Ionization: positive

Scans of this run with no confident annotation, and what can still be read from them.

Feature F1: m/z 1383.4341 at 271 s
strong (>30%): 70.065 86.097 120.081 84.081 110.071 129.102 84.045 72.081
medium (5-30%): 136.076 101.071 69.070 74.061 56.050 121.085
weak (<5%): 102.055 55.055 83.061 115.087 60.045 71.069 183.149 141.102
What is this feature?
Small ions: 129.102 C6H13N2O+, 120.081 C8H10N+, 110.071 C5H8N3+, 86.097 C5H12N+, 84.081 C5H10N+, 84.045 C4H6NO+, 72.081 C4H10N+, 70.065 C4H8N+. Possible markers: 120.081 (phenylalanine immonium), 110.071 (histidine immonium), 86.097 (leucine or isoleucine immonium). Formula: undetermined. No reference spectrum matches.

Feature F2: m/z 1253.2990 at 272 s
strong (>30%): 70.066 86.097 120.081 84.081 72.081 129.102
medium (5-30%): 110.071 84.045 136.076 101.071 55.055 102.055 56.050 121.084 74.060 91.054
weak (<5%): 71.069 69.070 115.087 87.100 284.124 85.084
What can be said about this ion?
Small ions: 129.102 C6H13N2O+, 120.081 C8H10N+, 110.071 C5H8N3+, 86.097 C5H12N+, 84.081 C5H10N+, 84.045 C4H6NO+, 72.081 C4H10N+, 70.066 C4H8N+. Possible markers: 120.081 (phenylalanine immonium), 110.071 (histidine immonium), 86.097 (leucine or isoleucine immonium). Formula: undetermined. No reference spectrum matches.

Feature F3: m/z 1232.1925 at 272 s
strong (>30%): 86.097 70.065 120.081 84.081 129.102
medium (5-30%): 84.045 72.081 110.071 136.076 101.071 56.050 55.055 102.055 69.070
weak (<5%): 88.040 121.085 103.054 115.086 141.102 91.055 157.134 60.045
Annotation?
Small ions: 129.102 C6H13N2O+, 120.081 C8H10N+, 110.071 C5H8N3+, 86.097 C5H12N+, 84.081 C5H10N+, 84.045 C4H6NO+, 72.081 C4H10N+, 70.065 C4H8N+. Possible markers: 120.081 (phenylalanine immonium), 110.071 (histidine immonium), 86.097 (leucine or isoleucine immonium). Formula: undetermined. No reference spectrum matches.

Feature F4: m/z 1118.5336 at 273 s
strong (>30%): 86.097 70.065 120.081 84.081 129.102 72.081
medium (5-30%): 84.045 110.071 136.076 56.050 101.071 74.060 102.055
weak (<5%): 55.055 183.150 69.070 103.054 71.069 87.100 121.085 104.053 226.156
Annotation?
Small ions: 129.102 C6H13N2O+, 120.081 C8H10N+, 110.071 C5H8N3+, 86.097 C5H12N+, 84.081 C5H10N+, 84.045 C4H6NO+, 72.081 C4H10N+, 70.065 C4H8N+. Possible markers: 120.081 (phenylalanine immonium), 110.071 (histidine immonium), 86.097 (leucine or isoleucine immonium). Formula: undetermined. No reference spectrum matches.

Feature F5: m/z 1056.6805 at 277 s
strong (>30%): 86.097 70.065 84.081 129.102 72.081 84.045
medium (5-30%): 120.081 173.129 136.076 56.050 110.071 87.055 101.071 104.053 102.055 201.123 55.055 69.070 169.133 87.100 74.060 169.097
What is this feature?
Small ions: 173.129 C8H17N2O2+, 129.102 C6H13N2O+, 120.081 C8H10N+, 86.097 C5H12N+, 84.081 C5H10N+, 84.045 C4H6NO+, 72.081 C4H10N+, 70.065 C4H8N+. Possible markers: 120.081 (phenylalanine immonium), 86.097 (leucine or isoleucine immonium), 84.081 (lysine or pipecolate immonium). Formula: undetermined. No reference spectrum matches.

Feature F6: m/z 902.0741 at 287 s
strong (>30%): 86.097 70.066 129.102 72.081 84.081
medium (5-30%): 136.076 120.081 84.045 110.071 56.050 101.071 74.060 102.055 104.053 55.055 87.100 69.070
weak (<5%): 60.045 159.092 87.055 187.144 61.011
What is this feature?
Small ions: 136.076 C8H10NO+, 129.102 C6H13N2O+, 120.081 C8H10N+, 86.097 C5H12N+, 84.081 C5H10N+, 84.045 C4H6NO+, 72.081 C4H10N+, 70.066 C4H8N+. Possible markers: 136.076 (tyrosine immonium), 120.081 (phenylalanine immonium), 86.097 (leucine or isoleucine immonium). Formula: undetermined. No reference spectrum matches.

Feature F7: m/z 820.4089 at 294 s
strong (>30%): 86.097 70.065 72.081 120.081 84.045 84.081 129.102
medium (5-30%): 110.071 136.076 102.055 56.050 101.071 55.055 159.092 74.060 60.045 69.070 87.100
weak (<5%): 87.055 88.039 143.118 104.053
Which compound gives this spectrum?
Small ions: 136.076 C8H10NO+, 120.081 C8H10N+, 110.071 C5H8N3+, 86.097 C5H12N+, 84.081 C5H10N+, 84.045 C4H6NO+, 72.081 C4H10N+, 70.065 C4H8N+. Possible markers: 136.076 (tyrosine immonium), 120.081 (phenylalanine immonium), 110.071 (histidine immonium). Formula: undetermined. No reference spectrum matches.

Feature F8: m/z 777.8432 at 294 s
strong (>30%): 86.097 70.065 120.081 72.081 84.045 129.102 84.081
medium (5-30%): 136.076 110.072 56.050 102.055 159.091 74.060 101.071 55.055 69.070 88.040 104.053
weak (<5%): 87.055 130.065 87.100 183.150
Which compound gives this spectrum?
Small ions: 136.076 C8H10NO+, 129.102 C6H13N2O+, 120.081 C8H10N+, 86.097 C5H12N+, 84.081 C5H10N+, 84.045 C4H6NO+, 72.081 C4H10N+, 70.065 C4H8N+. Possible markers: 136.076 (tyrosine immonium), 120.081 (phenylalanine immonium), 86.097 (leucine or isoleucine immonium). Formula: undetermined. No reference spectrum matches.
